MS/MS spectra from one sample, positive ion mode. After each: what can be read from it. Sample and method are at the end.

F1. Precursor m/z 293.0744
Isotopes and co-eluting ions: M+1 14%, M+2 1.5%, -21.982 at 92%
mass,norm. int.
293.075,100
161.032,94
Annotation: Ion C11H14N2NaO6+, likely [M+Na]+ of C11H14N2O6; structure open. Another ion of the same compound would help confirm this. (p = 0.80). Observed at 186 s. Collision energy 32.
Peak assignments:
161.032: C6H6N2NaO2+
293.075: C11H14N2NaO6+ precursor

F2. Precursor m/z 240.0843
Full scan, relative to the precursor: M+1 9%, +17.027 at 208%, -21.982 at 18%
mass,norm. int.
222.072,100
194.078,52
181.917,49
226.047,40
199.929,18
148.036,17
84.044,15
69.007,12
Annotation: Neutral losses: CH2O2 to 194.078. Low-mass fragments fit 84.044 C4H6NO+. Possible markers: 84.044 (glutamate or glutamine fragment). No confident formula. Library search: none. Observed at 187 s. Collision energy 32.

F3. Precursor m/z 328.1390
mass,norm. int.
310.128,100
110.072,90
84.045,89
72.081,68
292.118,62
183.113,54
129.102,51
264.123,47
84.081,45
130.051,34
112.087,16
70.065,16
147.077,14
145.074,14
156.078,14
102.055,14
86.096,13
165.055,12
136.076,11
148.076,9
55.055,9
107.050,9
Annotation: Ion C15H22NO7+, likely [M+H]+ of C15H21NO7; structure open. A better scan would help confirm this. (p = 0.88) The spectrum may be mixed. Observed at 187 s. Collision energy 32.
Peak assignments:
55.055: C4H7+
70.065: C4H8N+
72.081: C4H10N+
84.045: C4H6NO+
84.081: C5H10N+
86.096: C5H12N+
102.055: C4H8NO2+
107.050: C7H7O+
130.051: C5H8NO3+
136.076: C8H10NO+
148.076: C9H10NO+
165.055: C9H9O3+
264.123: C14H18NO4+ (loss of CH2O2 + H2O)
292.118: C15H18NO5+ (loss of 2 H2O)
310.128: C15H20NO6+ (loss of H2O)

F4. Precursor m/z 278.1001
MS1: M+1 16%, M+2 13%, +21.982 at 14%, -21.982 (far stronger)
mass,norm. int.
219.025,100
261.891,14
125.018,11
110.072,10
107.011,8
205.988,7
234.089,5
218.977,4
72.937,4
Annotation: Ion formula C12H17NNaO5+; adduct and structure open. Another ion of the same compound would help confirm this. Observed at 188 s. Collision energy 32.

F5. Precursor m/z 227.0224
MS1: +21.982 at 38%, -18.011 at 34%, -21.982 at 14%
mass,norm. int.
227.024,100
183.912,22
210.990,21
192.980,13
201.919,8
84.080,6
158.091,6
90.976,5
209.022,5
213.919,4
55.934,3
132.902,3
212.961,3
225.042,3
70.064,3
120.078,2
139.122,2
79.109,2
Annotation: Likely inorganic or metal-containing ion. (p = 0.80). Observed at 188 s. Collision energy 32.

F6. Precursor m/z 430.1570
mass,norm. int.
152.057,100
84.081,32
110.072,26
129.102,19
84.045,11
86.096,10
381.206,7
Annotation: Ranked ion formulas (unconfirmed): C16H24N5O9+, score 0.79. The first would be C16H23N5O9 as [M+H]+. If C16H24N5O9+: peaks explained: 152.057 C5H6N5O+, 129.102 C6H13N2O+, 110.072 C5H8N3+, 86.096 C5H12N+, 84.081 C5H10N+, 84.045 C4H6NO+. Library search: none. The spectrum may be mixed. Observed at 190 s. Collision energy 32.

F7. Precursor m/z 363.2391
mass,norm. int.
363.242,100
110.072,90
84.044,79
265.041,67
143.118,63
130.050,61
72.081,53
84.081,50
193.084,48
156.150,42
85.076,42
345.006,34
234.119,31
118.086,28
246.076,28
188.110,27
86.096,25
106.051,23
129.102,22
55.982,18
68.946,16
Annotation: Low-mass fragments fit 156.150 C8H18N3+, 143.118 C7H15N2O+, 130.050 C5H8NO3+, 129.102 C6H13N2O+, 118.086 C5H12NO2+, 86.096 C5H12N+, 85.076 C4H9N2+, 84.081 C5H10N+, 84.044 C4H6NO+, 72.081 C4H10N+. Possible markers: 86.096 (leucine or isoleucine immonium), 84.081 (lysine or pipecolate immonium), 84.044 (glutamate or glutamine fragment). No confident formula. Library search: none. The spectrum may be mixed. Observed at 190 s. Collision energy 32.

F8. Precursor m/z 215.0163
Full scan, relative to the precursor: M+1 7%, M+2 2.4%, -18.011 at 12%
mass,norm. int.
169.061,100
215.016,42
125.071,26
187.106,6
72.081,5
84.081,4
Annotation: No confident formula. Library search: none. Observed at 191 s. Collision energy 32.

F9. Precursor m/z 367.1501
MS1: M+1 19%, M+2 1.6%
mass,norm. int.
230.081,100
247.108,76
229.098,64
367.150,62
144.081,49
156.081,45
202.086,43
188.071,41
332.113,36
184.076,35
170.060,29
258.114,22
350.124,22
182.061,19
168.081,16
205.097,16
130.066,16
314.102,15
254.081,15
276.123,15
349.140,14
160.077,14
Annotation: Neutral losses: NH3 to 350.124, H2O to 349.140, H2O + NH3 to 332.113, C6H10O5 to 205.097. Ranked ion formulas (unconfirmed): C17H23N2O7+, score 0.94. The first would be C17H22N2O7 as [M+H]+. If C17H23N2O7+: assigned ions: 350.124 C17H20NO7+, 349.140 C17H21N2O6+, 332.113 C17H18NO6+, 314.102 C17H16NO5+, 276.123 C15H18NO4+, 254.081 C15H12NO3+, 247.108 C13H15N2O3+, 230.081 C13H12NO3+, 229.098 C13H13N2O2+, 205.097 C11H13N2O2+, 202.086 C12H12NO2+, 188.071 C11H10NO2+, 184.076 C12H10NO+, 182.061 C12H8NO+, 170.060 C11H8NO+, 168.081 C12H10N+, 160.077 C10H10NO+, 156.081 C11H10N+, 144.081 C10H10N+, 130.066 C9H8N+. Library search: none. Observed at 191 s. Collision energy 32.

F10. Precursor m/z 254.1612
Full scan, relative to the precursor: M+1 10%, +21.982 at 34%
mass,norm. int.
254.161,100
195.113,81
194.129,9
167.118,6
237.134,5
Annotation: [M+H]+ of C11H19N5O2; a weak lead is Verpacamide A, NC(N)=NCCCC1NC(=O)C2CCCN2C1=O or something close to it. (p = 0.60). Observed at 191 s. Collision energy 32.
Candidates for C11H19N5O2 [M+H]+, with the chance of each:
Verpacamide A, NC(N)=NCCCC1NC(=O)C2CCCN2C1=O: 0.60
other: 0.40
Peak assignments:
167.118: C9H15N2O+ (loss of C2H5N3O)
194.129: C10H16N3O+ (loss of CH4N2O)
195.113: C10H15N2O2+ (loss of CH5N3)
237.134: C11H17N4O2+ (loss of NH3)
254.161: C11H20N5O2+ precursor

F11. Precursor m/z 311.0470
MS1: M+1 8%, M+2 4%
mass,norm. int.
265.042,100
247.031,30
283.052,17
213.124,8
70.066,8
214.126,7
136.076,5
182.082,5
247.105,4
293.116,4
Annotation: Neutral losses: CO to 283.052, CH2O2 to 265.042, CH2O2 + H2O to 247.031. Low-mass fragments fit 136.076 C8H10NO+, 70.066 C4H8N+. No confident formula. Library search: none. Observed at 191 s. Collision energy 32.

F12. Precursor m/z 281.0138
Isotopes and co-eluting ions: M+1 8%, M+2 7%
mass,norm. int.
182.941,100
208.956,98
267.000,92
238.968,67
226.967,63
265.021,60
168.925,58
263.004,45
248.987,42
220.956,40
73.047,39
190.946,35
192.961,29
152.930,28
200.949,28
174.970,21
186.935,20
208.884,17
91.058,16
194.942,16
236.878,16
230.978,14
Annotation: Likely inorganic or metal-containing ion. (p = 0.80). Observed at 191 s. Collision energy 32.

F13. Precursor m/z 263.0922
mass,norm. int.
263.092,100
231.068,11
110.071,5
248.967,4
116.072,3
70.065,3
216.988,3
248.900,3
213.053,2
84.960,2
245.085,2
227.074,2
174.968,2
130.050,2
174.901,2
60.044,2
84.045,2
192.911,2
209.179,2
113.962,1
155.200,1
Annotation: Low-mass fragments fit 130.050 C5H8NO3+, 110.071 C5H8N3+, 84.045 C4H6NO+, 70.065 C4H8N+, 60.044 C2H6NO+. Possible markers: 110.071 (histidine immonium), 84.045 (glutamate or glutamine fragment), 70.065 (proline immonium). No confident formula. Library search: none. The spectrum may be mixed. Observed at 191 s. Collision energy 32.

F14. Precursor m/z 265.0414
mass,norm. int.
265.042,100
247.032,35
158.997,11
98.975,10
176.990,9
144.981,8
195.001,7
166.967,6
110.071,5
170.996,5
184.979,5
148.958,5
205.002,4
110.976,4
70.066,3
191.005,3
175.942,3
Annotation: Likely metal adduct ion. (p = 0.65) The spectrum may be mixed. Observed at 192 s. Collision energy 32.

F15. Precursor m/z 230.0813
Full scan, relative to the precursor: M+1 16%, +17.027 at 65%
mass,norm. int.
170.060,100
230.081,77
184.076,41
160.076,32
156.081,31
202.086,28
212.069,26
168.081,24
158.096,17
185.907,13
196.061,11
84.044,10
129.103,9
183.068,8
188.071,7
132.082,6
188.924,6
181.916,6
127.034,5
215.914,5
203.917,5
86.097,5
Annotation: Neutral losses: CO to 202.086, CH2O2 to 184.076, C2H4O2 to 170.060, C2H2O3 to 156.081. Ranked ion formulas (unconfirmed): C13H12NO3+, score 0.97. The first would be C13H11NO3 as [M+H]+. If C13H12NO3+: assigned ions: 202.086 C12H12NO2+, 188.071 C11H10NO2+, 184.076 C12H10NO+, 170.060 C11H8NO+, 168.081 C12H10N+, 160.076 C10H10NO+, 158.096 C11H12N+, 156.081 C11H10N+, 132.082 C9H10N+, 84.044 C4H6NO+. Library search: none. Observed at 193 s. Collision energy 32.

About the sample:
Source: Homo sapiens
Mass spectrometer: Thermo Q Exactive HF-X Orbitrap
Study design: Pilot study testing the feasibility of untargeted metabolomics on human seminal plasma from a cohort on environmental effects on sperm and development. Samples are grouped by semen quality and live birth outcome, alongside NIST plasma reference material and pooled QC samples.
Run details: birth outcome: Not-live birth; clinical group: normal semen quality; material: seminal plasma; seminal quality: NSQ; chromatography: Reversed phase; Acquity UPLC HSS T3 C18 (100 x 2.1mm, 1.8um)
Title: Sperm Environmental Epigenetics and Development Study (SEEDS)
